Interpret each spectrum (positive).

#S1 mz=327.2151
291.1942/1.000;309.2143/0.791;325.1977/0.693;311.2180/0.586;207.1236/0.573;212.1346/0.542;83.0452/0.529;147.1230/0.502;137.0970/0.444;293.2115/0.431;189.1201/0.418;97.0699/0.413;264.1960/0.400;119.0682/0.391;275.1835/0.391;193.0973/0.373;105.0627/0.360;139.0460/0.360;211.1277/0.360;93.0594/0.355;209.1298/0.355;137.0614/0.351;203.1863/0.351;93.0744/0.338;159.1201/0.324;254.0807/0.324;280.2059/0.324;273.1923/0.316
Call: Ion formula C18H31O5+; adduct and structure open. This scan alone may not settle the call. Some main peaks are unassigned, so the spectrum may be mixed. RT 4.9 min.

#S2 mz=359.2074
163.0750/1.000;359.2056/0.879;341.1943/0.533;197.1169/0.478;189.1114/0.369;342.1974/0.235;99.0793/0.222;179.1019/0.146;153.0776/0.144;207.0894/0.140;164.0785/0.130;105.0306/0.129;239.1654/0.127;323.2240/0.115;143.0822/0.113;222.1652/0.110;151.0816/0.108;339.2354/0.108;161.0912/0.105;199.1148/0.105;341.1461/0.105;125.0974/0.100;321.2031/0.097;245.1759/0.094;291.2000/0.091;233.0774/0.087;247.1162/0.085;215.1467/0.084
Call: Candidate ion formulas, none certain: C19H27N4O3+ (score 0.20, explains 67%). RT 5.0 min.

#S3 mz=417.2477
229.1433/1.000 <C12H21O4+>;399.2327/0.479;415.3001/0.396;400.2416/0.123;189.1131/0.119 <C9H17O4+>;399.1910/0.118;397.2260/0.102;261.1087/0.098;245.1381/0.097 <C12H21O5+>;415.1771/0.096;233.0759/0.087;207.1749/0.083 <C14H23O+>;247.1461/0.083;415.2150/0.082;149.0622/0.076;230.1287/0.075;316.1814/0.075;107.0857/0.073 <C8H11+>;182.1379/0.072;225.0955/0.072 <C8H17O7+>;382.7673/0.072;169.0869/0.070 <C9H13O3+>;125.0887/0.069;293.1831/0.069;345.2192/0.069;231.1438/0.068;236.1272/0.067;253.1710/0.066
Call: Ion C21H37O8+, likely [M+H]+ of C21H36O8; structure open. This scan alone may not settle the call. RT 5.0 min.
Possible structures for C21H36O8 [M+H]+ (probability): 9-[2-(8-carboxyoctanoyloxy)propoxy]-9-oxononanoic acid, CC(COC(=O)CCCCCCCC(=O)O)OC(=O)CCCCCCCC(=O)O (0.18) | O=C(O)CCCCCCCC(=O)OCCCOC(=O)CCCCCCCC(=O)O (in silico) (0.06) | none of these (0.76)

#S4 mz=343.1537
163.0748/1.000 <C10H11O2+ (piece *CC(C)OC(=O)c1ccccc1)>;164.0788/0.116;105.0336/0.094 <C7H5O+ benzoyl>;341.1932/0.094;189.1122/0.085 <C9H17O4+>;327.2234/0.084;111.0805/0.069 <C7H11O+>;83.0918/0.066;185.1104/0.065;305.2129/0.064;289.1376/0.059;279.1909/0.054;153.0928/0.051 <C9H13O2+>;167.0974/0.048;327.1849/0.048;140.9973/0.046;119.0822/0.045;247.0852/0.045;182.1223/0.043;278.2399/0.042;178.1219/0.041;277.2018/0.041;298.2145/0.041;154.1167/0.041;159.1241/0.041;162.0221/0.041;241.1884/0.041;156.9894/0.039
Call: Likely Di(propylene glycol) dibenzoate, CC(COCC(C)OC(=O)c1ccccc1)OC(=O)c1ccccc1 (C20H22O5, [M+H]+). RT 5.0 min.
Possible structures for C20H22O5 [M+H]+ (probability): Di(propylene glycol) dibenzoate, CC(COCC(C)OC(=O)c1ccccc1)OC(=O)c1ccccc1 (0.80) | 2-(2-benzoyloxypropoxy)propyl benzoate, CC(COC(=O)c1ccccc1)OCC(C)OC(=O)c1ccccc1 (0.04) | none of these (0.16)

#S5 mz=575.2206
337.1044/1.000;261.1079/0.559 <C13H18NaO4+>;365.1334/0.498 <C20H22NaO5+>;233.0759/0.253 <C11H14NaO4+>;335.2179/0.173;338.1042/0.154;259.0943/0.085;227.1254/0.082 <C10H20NaO4+>;366.1408/0.081;337.0067/0.075;262.1106/0.070;245.1254/0.063;275.1692/0.062;336.2152/0.059;365.2018/0.059;367.1959/0.059;333.2150/0.057;189.1177/0.054;139.1144/0.052;175.1002/0.052;301.0894/0.051;573.2663/0.049;327.2000/0.049;267.1599/0.048 <C15H23O4+>;295.2269/0.048;369.2078/0.048;555.3333/0.048;297.2191/0.045
Call: Ion C31H36NaO9+, likely [M+Na]+ of C31H36O9; structure open. RT 5.0 min.

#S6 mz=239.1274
163.0737/1.000 <C10H11O2+>;105.0328/0.254 <C7H5O+>;223.1706/0.177;164.0772/0.160;91.0605/0.062;162.1352/0.060;127.1090/0.055;221.1597/0.053;118.0915/0.049;129.0705/0.048 <C10H9+>;135.0782/0.048;99.0443/0.046 <C5H7O2+>;117.0595/0.046;161.1305/0.046;127.0837/0.044;152.0764/0.044;195.1069/0.043;117.0913/0.043 <C6H13O2+>;163.0007/0.041;109.1052/0.040;118.0670/0.040;113.0956/0.038;205.1531/0.037;95.0896/0.036;135.0618/0.034;124.0902/0.032;223.1266/0.029;99.0871/0.025
Call: Ion C13H19O4+, likely [M+H]+ of C13H18O4; structure open. Likely class: Benzene and substituted derivatives. RT 5.0 min.
Possible structures for C13H18O4 [M+H]+ (probability): 1-(2-hydroxypropoxy)propan-2-yl benzoate, CC(O)COCC(C)OC(=O)c1ccccc1 (0.06) | 1-(1-hydroxypropan-2-yloxy)propan-2-yl benzoate, CC(CO)OCC(C)OC(=O)c1ccccc1 (0.04) | none of these (0.90)

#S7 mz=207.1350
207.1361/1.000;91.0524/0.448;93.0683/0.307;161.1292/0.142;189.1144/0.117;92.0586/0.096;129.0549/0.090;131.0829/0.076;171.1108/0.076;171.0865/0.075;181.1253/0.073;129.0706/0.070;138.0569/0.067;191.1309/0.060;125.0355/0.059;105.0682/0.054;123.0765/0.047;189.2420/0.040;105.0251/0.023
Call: Best ion formula, uncertain: C13H19O2+. This scan alone may not settle the call. RT 5.0 min.

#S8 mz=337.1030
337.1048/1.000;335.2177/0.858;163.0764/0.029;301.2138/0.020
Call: Best ion formula, uncertain: C18H18NaO5+. This ion alone may not settle the call. RT 5.0 min.

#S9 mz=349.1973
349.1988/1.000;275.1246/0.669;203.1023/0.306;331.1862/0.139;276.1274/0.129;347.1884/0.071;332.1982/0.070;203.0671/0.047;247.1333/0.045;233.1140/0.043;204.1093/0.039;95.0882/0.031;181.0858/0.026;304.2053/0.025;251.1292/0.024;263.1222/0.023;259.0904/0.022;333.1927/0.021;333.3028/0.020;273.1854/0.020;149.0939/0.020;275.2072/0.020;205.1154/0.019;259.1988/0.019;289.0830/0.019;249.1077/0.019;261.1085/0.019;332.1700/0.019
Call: Best ion formula, uncertain: C20H29O5+. This scan alone may not settle the call. RT 5.0 min.

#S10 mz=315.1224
149.0598/1.000 <C9H9O2+>;277.2162/0.203;185.1194/0.138;279.2339/0.120;295.2314/0.091;278.2172/0.083;150.0620/0.066;105.0338/0.052 <C7H5O+>;259.2049/0.048;93.0726/0.039;157.0871/0.036;147.1203/0.036;123.1172/0.033;121.1021/0.032;278.1898/0.032;179.1410/0.031;296.1942/0.031;297.2446/0.031;95.0473/0.030;150.0367/0.029;199.1046/0.029;99.0782/0.028;241.1980/0.028;186.1208/0.028;279.1977/0.027;125.0975/0.026;95.0822/0.026;117.0792/0.025
Call: Best ion formula, uncertain: C18H19O5+. RT 5.1 min.
Possible structures for C18H18O5 [M+H]+ (probability): Diethylene glycol dibenzoate, O=C(OCCOCCOC(=O)c1ccccc1)c1ccccc1 (0.21) | none of these (0.79)

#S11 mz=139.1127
139.1116/1.000 <C9H15O+ (precursor)>;93.0716/0.216 <C7H9+>;97.0530/0.129
Call: Ion C9H15O+, likely [M+H]+ of C9H14O; structure open. This scan alone may not settle the call. RT 5.1 min.
Possible structures for C9H14O [M+H]+ (probability): Isophorone, CC1=CC(=O)CC(C)(C)C1 (0.11) | 5-ethyl-3-methylcyclohex-2-en-1-one, CCC1CC(=O)C=C(C)C1 (0.05) | 6-ethyl-4-methylcyclohex-2-en-1-one, CCC1CC(C)C=CC1=O (0.03) | none of these (0.81)

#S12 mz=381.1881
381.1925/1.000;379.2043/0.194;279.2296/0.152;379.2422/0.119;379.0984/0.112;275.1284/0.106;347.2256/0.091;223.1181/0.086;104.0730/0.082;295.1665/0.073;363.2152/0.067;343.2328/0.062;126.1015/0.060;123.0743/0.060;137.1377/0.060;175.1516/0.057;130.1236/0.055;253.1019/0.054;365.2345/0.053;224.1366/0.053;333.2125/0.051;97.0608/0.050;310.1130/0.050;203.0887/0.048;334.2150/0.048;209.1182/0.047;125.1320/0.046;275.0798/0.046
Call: Low-mass fragments fit 125.1320 C9H17+. RT 5.1 min.

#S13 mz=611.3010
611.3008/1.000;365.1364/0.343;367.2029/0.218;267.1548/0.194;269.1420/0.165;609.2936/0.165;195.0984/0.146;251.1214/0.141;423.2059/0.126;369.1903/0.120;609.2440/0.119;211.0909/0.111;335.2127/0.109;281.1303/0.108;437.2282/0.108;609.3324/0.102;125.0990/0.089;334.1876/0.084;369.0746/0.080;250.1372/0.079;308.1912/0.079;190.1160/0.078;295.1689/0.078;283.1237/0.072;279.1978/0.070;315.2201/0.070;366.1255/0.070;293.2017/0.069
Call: Ion formula C29H48NaO12+; adduct and structure open. This ion alone may not settle the call. RT 5.1 min.

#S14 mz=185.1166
185.1156/1.000 <C10H17O3+ (precursor)>;139.1132/0.209 <C9H15O+>;167.1071/0.175 <C10H15O2+>;97.0635/0.102 <C6H9O+>;107.0881/0.095;105.0712/0.061 <C8H9+>;110.1038/0.043;123.1110/0.043;121.0963/0.042;93.0752/0.039;111.1149/0.038;138.0984/0.037;86.0427/0.035;181.1306/0.034;166.0482/0.032;125.0924/0.029;109.9886/0.024;139.0889/0.016;163.1171/0.013
Call: Ion C10H17O3+, likely [M+H]+ of C10H16O3; structure open. RT 5.1 min.

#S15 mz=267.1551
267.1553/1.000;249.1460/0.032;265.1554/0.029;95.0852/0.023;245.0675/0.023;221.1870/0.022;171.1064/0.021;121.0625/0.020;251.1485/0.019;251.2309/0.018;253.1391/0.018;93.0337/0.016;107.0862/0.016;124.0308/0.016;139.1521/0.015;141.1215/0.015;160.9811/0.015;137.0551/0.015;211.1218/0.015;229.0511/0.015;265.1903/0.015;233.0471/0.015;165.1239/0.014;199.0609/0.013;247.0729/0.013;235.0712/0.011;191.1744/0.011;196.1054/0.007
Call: Best ion formula, uncertain: C13H24NaO4+. This ion alone may not settle the call. RT 5.1 min.

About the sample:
Source: Homo sapiens
Instrument: maXis
Study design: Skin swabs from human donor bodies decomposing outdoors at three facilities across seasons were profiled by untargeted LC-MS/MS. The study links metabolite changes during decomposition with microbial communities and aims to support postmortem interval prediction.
Clinical group: deceased
Material: skin swab
Method: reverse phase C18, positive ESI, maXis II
Extract: 80% methanol
Treatment: decomposition of donor body outdoors
Study: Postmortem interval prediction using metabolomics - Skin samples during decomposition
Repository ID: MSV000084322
